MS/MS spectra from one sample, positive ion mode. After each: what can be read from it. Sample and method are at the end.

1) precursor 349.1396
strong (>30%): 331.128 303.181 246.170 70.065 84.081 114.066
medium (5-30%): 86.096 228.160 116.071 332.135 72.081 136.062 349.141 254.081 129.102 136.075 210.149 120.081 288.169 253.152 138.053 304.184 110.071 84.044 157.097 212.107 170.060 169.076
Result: Losses from the precursor: H2O to 331.128. Fragments with one fitting formula: 120.081 C8H10N+, 116.071 C5H10NO2+, 86.096 C5H12N+, 84.081 C5H10N+, 84.044 C4H6NO+, 72.081 C4H10N+, 70.065 C4H8N+. No formula scored well. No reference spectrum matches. tR 104 s.

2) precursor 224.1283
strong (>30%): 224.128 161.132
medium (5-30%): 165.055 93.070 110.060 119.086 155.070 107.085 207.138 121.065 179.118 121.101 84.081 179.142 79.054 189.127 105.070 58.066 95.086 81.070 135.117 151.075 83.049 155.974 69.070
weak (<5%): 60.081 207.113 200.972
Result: Ion formula probably C12H18NO3+. Estimated probability 0.78. tR 104 s.
Peaks: 58.066 C3H8N+ | 60.081 C3H10N+ | 69.070 C5H9+ | 79.054 C6H7+ | 81.070 C6H9+ | 83.049 C5H7O+ | 84.081 C5H10N+ | 93.070 C7H9+ | 95.086 C7H11+ | 105.070 C8H9+ | 107.085 C8H11+ | 110.060 C6H8NO+ | 119.086 C9H11+ | 121.065 C8H9O+ | 135.117 C10H15+ (loss of C2H3NO3) | 151.075 C9H11O2+ (loss of C3H7NO) | 155.070 C8H11O3+ (loss of C4H7N) | 165.055 C9H9O3+ (loss of C3H9N) | 224.128 precursor

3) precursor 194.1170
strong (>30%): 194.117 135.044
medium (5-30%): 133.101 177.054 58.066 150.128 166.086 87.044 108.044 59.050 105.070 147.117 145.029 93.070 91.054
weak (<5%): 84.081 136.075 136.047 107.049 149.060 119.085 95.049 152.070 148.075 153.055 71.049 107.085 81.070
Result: Likely formula C11H15NO2 ([M+H]+, ion C11H16NO2+). Estimated probability 0.82. tR 108 s.
Ranked candidates for C11H15NO2 [M+H]+: 0.06 2-oxa-4-azatetracyclo[6.3.1.16,10.01,5]tridecan-3-one, O=C1NC2C3CC4CC(C3)CC2(C4)O1 | 0.04 1,3-Benzodioxolylbutanamine, CCC(N)Cc1ccc2c(c1)OCO2 | 0.90 not listed
Peaks: 58.066 C3H8N+ | 59.050 C3H7O+ | 71.049 C4H7O+ | 81.070 C6H9+ | 84.081 C5H10N+ | 87.044 C4H7O2+ | 91.054 C7H7+ | 93.070 C7H9+ | 95.049 C6H7O+ (loss of C5H9NO) | 105.070 C8H9+ (loss of C3H7NO2) | 107.049 C7H7O+ (loss of C4H9NO) | 107.085 C8H11+ (loss of C3H5NO2) | 108.044 C6H6NO+ (loss of C5H10O) | 119.085 C9H11+ (loss of C2H5NO2) | 135.044 C8H7O2+ (loss of C3H9N) | 136.075 C8H10NO+ (loss of C3H6O) | 148.075 C9H10NO+ (loss of C2H6O) | 149.060 C9H9O2+ (loss of C2H7N) | 150.128 C10H16N+ (loss of CO2) | 152.070 C8H10NO2+ (loss of C3H6) | 166.086 C9H12NO2+ (loss of C2H4) | 194.117 precursor

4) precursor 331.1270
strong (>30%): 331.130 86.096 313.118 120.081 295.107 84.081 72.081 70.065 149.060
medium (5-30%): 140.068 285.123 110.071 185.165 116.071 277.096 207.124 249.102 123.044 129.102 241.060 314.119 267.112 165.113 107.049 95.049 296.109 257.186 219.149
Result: Losses from the precursor: H2O to 313.118, 2 H2O to 295.107, CH2O2 to 285.123, 3 H2O to 277.096. Fragments with one fitting formula: 120.081 C8H10N+, 116.071 C5H10NO2+, 86.096 C5H12N+, 84.081 C5H10N+, 72.081 C4H10N+, 70.065 C4H8N+. No formula scored well. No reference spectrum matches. tR 120 s.

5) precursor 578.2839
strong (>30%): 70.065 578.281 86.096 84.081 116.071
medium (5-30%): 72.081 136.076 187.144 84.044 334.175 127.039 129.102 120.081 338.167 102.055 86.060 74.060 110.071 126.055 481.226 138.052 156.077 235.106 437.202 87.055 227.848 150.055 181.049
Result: Ion formula probably C24H44N5O9S+. This spectrum alone may not be enough to confirm it. Estimated probability 0.58. tR 124 s.
Peaks: 70.065 C4H8N+ | 72.081 C4H10N+ | 74.060 C3H8NO+ | 84.044 C4H6NO+ | 84.081 C5H10N+ | 86.060 C4H8NO+ | 86.096 C5H12N+ | 87.055 C3H7N2O+ | 102.055 C4H8NO2+ | 110.071 C5H8N3+ | 116.071 C5H10NO2+ | 120.081 C8H10N+ | 126.055 C6H8NO2+ | 127.039 C6H7O3+ | 129.102 C6H13N2O+ | 136.076 C8H10NO+ | 150.055 C8H8NO2+ | 156.077 C6H10N3O2+ | 181.049 C9H9O4+ | 187.144 C9H19N2O2+ | 338.167 C11H24N5O7+ | 578.281 precursor

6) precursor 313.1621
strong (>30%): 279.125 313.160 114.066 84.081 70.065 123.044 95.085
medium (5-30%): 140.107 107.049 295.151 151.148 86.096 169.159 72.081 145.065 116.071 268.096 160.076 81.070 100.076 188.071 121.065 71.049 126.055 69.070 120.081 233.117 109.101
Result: Losses from the precursor: H2O to 295.151. Fragments with one fitting formula: 151.148 C11H19+, 120.081 C8H10N+, 116.071 C5H10NO2+, 109.101 C8H13+, 95.085 C7H11+, 86.096 C5H12N+, 84.081 C5H10N+, 81.070 C6H9+, 72.081 C4H10N+, 70.065 C4H8N+, 69.070 C5H9+. No formula scored well. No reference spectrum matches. tR 140 s.

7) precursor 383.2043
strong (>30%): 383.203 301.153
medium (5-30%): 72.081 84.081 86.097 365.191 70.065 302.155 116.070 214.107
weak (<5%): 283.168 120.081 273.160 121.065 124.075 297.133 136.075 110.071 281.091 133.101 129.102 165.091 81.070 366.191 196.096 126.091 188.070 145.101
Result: Fragments with one fitting formula: 120.081 C8H10N+, 116.070 C5H10NO2+, 86.097 C5H12N+, 84.081 C5H10N+, 72.081 C4H10N+, 70.065 C4H8N+. Ranked ion formulas (unconfirmed): C14H32N4O6P+ 0.11. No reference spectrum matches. tR 151 s.

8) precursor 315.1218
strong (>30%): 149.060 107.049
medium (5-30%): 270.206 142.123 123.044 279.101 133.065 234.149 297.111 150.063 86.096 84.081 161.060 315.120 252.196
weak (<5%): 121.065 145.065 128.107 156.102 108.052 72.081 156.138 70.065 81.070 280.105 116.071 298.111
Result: Likely formula C18H18O5 ([M+H]+, ion C18H19O5+). Estimated probability 0.79. tR 152 s.
Ranked candidates for C18H18O5 [M+H]+: 0.10 5-Hydroxyenterolactone, O=C1OCC(Cc2cccc(O)c2)C1Cc1cc(O)cc(O)c1 | 0.06 4-Hydroxyenterolactone, O=C1OCC(Cc2cccc(O)c2)C1Cc1ccc(O)c(O)c1 | 0.04 4'-Hydroxyenterolactone, O=C1OCC(Cc2ccc(O)c(O)c2)C1Cc1cccc(O)c1 | 0.03 6'-Hydroxyenterolactone, O=C1OCC(Cc2cc(O)ccc2O)C1Cc1cccc(O)c1 | 0.77 not listed
Peaks: 107.049 C7H7O+ | 121.065 C8H9O+ | 123.044 C7H7O2+ | 133.065 C9H9O+ | 145.065 C10H9O+ | 149.060 C9H9O2+ | 161.060 C10H9O2+ | 279.101 C18H15O3+ (loss of 2 H2O) | 297.111 C18H17O4+ (loss of H2O) | 315.120 precursor

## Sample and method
Organism or sample type: Mus musculus
Acquired on: Q Exactive
Study design: Untargeted metabolomics of mice exposed to sleep disruption.
Preparation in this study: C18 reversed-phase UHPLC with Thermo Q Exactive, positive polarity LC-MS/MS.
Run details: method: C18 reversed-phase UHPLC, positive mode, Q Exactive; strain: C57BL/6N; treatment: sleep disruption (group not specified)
Study: ONR MouseStudy
Accession: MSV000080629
